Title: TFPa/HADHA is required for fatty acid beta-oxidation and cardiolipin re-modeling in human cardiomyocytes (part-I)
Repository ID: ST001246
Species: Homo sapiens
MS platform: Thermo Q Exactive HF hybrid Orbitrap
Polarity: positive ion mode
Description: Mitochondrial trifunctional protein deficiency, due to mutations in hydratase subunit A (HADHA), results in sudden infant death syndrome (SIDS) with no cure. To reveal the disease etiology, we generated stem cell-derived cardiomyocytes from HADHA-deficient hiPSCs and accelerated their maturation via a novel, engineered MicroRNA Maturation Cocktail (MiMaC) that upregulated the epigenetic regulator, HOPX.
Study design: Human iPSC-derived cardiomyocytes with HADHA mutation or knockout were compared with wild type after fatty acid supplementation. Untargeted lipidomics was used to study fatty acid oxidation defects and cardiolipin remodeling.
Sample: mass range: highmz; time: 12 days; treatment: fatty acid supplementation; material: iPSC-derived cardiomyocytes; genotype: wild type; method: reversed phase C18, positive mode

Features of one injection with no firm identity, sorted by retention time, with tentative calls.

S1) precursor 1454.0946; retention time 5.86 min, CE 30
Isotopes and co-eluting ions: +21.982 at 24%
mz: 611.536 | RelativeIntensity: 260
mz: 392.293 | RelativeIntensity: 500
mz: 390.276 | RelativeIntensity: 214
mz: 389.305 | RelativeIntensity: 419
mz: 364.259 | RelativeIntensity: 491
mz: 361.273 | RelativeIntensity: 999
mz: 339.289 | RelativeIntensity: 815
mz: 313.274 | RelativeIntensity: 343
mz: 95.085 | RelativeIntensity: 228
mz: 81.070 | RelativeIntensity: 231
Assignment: Small ions: 95.085 C7H11+, 81.070 C6H9+.

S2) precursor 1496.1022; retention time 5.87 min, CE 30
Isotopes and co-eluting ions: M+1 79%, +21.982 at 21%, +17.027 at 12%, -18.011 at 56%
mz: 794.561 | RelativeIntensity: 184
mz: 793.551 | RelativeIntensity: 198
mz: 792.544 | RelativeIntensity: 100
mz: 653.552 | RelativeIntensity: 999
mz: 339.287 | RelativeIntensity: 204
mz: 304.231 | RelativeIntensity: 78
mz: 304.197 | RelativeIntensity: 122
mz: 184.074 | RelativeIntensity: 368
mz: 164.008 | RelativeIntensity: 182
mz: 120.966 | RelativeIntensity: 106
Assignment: No confident match or formula.

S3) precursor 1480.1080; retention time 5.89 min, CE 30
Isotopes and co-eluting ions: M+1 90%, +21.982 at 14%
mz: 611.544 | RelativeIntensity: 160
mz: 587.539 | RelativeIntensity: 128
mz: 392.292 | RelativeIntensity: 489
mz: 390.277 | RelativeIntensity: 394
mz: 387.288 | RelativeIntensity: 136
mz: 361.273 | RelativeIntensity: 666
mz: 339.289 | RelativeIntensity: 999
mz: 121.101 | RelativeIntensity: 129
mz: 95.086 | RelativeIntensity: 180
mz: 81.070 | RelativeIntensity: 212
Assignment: Small ions: 121.101 C9H13+, 95.086 C7H11+, 81.070 C6H9+.

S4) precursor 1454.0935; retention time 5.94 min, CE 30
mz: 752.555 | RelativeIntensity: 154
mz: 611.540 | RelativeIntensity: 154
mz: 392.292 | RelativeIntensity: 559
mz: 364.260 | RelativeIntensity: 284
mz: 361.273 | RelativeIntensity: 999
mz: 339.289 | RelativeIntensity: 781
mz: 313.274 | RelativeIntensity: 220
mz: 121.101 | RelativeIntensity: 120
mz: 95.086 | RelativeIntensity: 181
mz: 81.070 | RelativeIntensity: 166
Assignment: Small ions: 121.101 C9H13+, 95.086 C7H11+, 81.070 C6H9+.

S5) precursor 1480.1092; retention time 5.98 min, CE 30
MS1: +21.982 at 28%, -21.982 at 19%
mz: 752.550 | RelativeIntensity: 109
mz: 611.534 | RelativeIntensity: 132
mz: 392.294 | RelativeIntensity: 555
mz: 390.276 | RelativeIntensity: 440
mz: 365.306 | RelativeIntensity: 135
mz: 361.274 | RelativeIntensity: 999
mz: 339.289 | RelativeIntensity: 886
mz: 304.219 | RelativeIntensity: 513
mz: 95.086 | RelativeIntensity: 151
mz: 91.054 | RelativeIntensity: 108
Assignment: Small ions: 95.086 C7H11+, 91.054 C7H7+.

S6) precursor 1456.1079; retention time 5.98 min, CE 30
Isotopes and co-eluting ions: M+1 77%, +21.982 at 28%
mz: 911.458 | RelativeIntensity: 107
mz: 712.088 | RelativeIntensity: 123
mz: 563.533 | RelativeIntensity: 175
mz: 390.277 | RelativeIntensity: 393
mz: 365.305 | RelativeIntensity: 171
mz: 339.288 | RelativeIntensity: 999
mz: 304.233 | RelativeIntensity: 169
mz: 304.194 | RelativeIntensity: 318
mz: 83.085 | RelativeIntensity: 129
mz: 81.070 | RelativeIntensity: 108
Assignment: Small ions: 83.085 C6H11+, 81.070 C6H9+.

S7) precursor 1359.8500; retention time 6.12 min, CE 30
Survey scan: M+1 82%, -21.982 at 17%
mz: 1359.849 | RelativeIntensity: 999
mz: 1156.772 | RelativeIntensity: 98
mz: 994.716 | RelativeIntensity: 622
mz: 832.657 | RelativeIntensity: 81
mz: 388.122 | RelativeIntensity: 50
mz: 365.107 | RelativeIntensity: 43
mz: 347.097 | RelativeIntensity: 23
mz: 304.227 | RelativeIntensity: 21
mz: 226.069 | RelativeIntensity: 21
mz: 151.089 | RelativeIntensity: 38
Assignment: Tentatively CCCCCCCCC=CCCCCCCCCCCCCCC(=O)NC(COC1OC(CO)C(OC2OC(CO)C(O)C(OC3OC(CO)C(O)C(OC4OC(CO)C(O)C(O)C4O)C3NC(C)=O)C2O)C(O)C1O)C(O)C=CCCCCCCCCCCCCC or a related isomer (C68H124N2O23, [M+Na]+). Estimated probability 0.51.

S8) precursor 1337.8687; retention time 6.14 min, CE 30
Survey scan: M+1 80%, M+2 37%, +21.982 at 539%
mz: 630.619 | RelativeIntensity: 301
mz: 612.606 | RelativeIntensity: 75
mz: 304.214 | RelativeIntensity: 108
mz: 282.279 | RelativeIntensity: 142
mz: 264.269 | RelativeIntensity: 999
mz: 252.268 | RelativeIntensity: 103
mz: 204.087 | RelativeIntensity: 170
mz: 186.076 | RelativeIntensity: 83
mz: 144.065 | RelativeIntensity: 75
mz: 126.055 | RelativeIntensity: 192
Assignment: Tentatively GA1 d18:1/24:1, CCCCCCCCC=CCCCCCCCCCCCCCC(=O)NC(COC1OC(CO)C(OC2OC(CO)C(OC3OC(CO)C(O)C(OC4OC(CO)C(O)C(O)C4O)C3NC(C)=O)C(O)C2O)C(O)C1O)C(O)C=CCCCCCCCCCCCCC or a related isomer (C68H124N2O23, [M+H]+). Class: Sphingolipids. Estimated probability 0.53.
Peaks: 126.055 C6H8NO2+ | 144.065 C6H10NO3+ | 186.076 C8H12NO4+ | 204.087 C8H14NO5+ | 252.268 C17H34N+ | 264.269 C18H34N+ | 282.279 C18H36NO+ | 304.214 C18H28N2O2+•
Ranked candidates for C68H124N2O23 [M+H]+: Gb4Cer d18:1/24:1, CCCCCCCCC=CCCCCCCCCCCCCCC(=O)NC(COC1OC(CO)C(OC2OC(CO)C(OC3OC(CO)C(O)C(OC4OC(CO)C(O)C(O)C4NC(C)=O)C3O)C(O)C2O)C(O)C1O)C(O)C=CCCCCCCCCCCCCC 0.11 | GA1 d18:1/24:1, CCCCCCCCC=CCCCCCCCCCCCCCC(=O)NC(COC1OC(CO)C(OC2OC(CO)C(OC3OC(CO)C(O)C(OC4OC(CO)C(O)C(O)C4O)C3NC(C)=O)C(O)C2O)C(O)C1O)C(O)C=CCCCCCCCCCCCCC 0.03 | something else 0.86

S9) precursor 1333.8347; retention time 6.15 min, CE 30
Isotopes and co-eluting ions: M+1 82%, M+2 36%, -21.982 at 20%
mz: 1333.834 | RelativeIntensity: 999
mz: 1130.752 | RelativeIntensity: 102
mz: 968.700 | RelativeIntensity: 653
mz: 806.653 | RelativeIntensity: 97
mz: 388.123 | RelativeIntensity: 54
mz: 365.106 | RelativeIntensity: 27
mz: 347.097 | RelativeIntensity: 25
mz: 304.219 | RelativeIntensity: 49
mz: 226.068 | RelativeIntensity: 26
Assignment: Tentatively CCCCCCCCCCCCCC=CC(O)C(COC1OC(CO)C(OC2OC(CO)C(O)C(OC3OC(CO)C(O)C(OC4OC(CO)C(O)C(O)C4O)C3NC(C)=O)C2O)C(O)C1O)NC(=O)CCCCCCCCCCCCCCCCCCCCC or a related isomer (C66H122N2O23, [M+Na]+). Class: Sphingolipids. Estimated probability 0.52.
Peaks: 388.123 C16H22NO10+ | 1130.752 C58H109NNaO18+ | 1333.834 precursor

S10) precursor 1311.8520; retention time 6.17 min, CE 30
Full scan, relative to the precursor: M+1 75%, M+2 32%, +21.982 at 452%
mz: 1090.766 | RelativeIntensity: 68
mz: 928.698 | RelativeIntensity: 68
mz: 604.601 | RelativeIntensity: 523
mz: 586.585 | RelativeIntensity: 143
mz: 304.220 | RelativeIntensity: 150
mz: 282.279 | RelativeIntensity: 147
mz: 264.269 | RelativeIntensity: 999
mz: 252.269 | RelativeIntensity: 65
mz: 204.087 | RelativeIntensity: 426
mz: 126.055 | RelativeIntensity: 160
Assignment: Tentatively GA1 d18:1/22:0, CCCCCCCCCCCCCC=CC(O)C(COC1OC(CO)C(OC2OC(CO)C(OC3OC(CO)C(O)C(OC4OC(CO)C(O)C(O)C4O)C3NC(C)=O)C(O)C2O)C(O)C1O)NC(=O)CCCCCCCCCCCCCCCCCCCCC or a related isomer (C66H122N2O23, [M+H]+). Class: Sphingolipids. Estimated probability 0.53.
Peaks: 126.055 C6H8NO2+ | 204.087 C8H14NO5+ | 252.269 C17H34N+ | 264.269 C18H34N+ | 282.279 C18H36NO+ | 1090.766 C58H108NO17+

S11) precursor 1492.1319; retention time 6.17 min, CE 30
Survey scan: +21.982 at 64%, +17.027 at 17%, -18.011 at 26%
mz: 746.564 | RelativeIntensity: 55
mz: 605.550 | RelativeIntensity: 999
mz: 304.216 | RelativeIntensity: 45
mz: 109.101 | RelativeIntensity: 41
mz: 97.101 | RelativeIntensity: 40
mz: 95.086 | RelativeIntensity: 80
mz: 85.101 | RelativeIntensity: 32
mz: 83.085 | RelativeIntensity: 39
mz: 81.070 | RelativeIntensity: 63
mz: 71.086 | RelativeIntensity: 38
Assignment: Small ions: 95.086 C7H11+, 81.070 C6H9+.

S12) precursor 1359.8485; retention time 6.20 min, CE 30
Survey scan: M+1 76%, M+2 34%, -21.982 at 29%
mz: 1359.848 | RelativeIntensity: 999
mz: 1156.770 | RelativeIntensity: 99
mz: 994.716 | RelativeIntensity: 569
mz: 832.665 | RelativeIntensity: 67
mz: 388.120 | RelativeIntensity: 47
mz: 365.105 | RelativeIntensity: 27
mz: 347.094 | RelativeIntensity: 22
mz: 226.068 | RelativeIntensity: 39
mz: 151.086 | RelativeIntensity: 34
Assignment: Tentatively CCCCCCCCC=CCCCCCCCCCCCCCC(=O)NC(COC1OC(CO)C(OC2OC(CO)C(O)C(OC3OC(CO)C(O)C(OC4OC(CO)C(O)C(O)C4O)C3NC(C)=O)C2O)C(O)C1O)C(O)C=CCCCCCCCCCCCCC or a related isomer (C68H124N2O23, [M+Na]+). Estimated probability 0.51.
Peaks: 151.086 C8H11N2O+ | 226.068 C8H13NNaO5+ | 388.120 C14H23NNaO10+ | 1156.770 C60H111NNaO18+ | 1359.848 precursor

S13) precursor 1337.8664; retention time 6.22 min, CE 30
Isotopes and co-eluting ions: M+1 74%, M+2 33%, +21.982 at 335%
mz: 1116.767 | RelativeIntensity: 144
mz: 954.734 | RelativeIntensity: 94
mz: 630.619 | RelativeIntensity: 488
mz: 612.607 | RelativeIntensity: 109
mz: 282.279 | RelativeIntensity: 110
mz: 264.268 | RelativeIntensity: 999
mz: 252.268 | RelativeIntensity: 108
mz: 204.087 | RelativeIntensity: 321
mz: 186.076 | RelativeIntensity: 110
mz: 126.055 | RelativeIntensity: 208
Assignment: Tentatively GA1 d18:1/24:1, CCCCCCCCC=CCCCCCCCCCCCCCC(=O)NC(COC1OC(CO)C(OC2OC(CO)C(OC3OC(CO)C(O)C(OC4OC(CO)C(O)C(O)C4O)C3NC(C)=O)C(O)C2O)C(O)C1O)C(O)C=CCCCCCCCCCCCCC or a related isomer (C68H124N2O23, [M+H]+). Estimated probability 0.53.
Peaks: 126.055 C6H8NO2+ | 186.076 C8H12NO4+ | 204.087 C8H14NO5+ | 252.268 C17H34N+ | 264.268 C18H34N+ | 282.279 C18H36NO+ | 1116.767 C59H108N2O17+•
Ranked candidates for C68H124N2O23 [M+H]+: Gb4Cer d18:1/24:1, CCCCCCCCC=CCCCCCCCCCCCCCC(=O)NC(COC1OC(CO)C(OC2OC(CO)C(OC3OC(CO)C(O)C(OC4OC(CO)C(O)C(O)C4NC(C)=O)C3O)C(O)C2O)C(O)C1O)C(O)C=CCCCCCCCCCCCCC 0.11 | GA1 d18:1/24:1, CCCCCCCCC=CCCCCCCCCCCCCCC(=O)NC(COC1OC(CO)C(OC2OC(CO)C(OC3OC(CO)C(O)C(OC4OC(CO)C(O)C(O)C4O)C3NC(C)=O)C(O)C2O)C(O)C1O)C(O)C=CCCCCCCCCCCCCC 0.03 | something else 0.86

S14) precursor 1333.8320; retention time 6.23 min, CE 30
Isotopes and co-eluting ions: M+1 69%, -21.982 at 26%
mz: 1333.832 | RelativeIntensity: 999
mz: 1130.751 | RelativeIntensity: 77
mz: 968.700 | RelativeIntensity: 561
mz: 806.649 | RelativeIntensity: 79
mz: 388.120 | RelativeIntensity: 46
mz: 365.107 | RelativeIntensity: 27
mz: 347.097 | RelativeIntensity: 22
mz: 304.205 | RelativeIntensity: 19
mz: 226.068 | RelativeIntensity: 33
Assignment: Tentatively CCCCCCCCCCCCCC=CC(O)C(COC1OC(CO)C(OC2OC(CO)C(O)C(OC3OC(CO)C(O)C(OC4OC(CO)C(O)C(O)C4O)C3NC(C)=O)C2O)C(O)C1O)NC(=O)CCCCCCCCCCCCCCCCCCCCC or a related isomer (C66H122N2O23, [M+Na]+). Estimated probability 0.52.
Peaks: 226.068 C8H13NNaO5+ | 388.120 C14H23NNaO10+ | 1130.751 C58H109NNaO18+ | 1333.832 precursor

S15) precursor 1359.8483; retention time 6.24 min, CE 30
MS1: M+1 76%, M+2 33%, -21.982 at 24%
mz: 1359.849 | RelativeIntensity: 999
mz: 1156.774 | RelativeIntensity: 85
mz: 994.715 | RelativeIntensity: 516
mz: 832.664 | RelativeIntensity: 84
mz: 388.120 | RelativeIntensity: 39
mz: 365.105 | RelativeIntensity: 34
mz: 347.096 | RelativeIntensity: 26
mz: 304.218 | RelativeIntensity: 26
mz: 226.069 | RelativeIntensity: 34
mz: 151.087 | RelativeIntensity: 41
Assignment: Tentatively CCCCCCCCC=CCCCCCCCCCCCCCC(=O)NC(COC1OC(CO)C(OC2OC(CO)C(O)C(OC3OC(CO)C(O)C(OC4OC(CO)C(O)C(O)C4O)C3NC(C)=O)C2O)C(O)C1O)C(O)C=CCCCCCCCCCCCCC or a related isomer (C68H124N2O23, [M+Na]+). Estimated probability 0.51.
Peaks: 151.087 C8H11N2O+ | 226.069 C8H13NNaO5+ | 1359.849 precursor
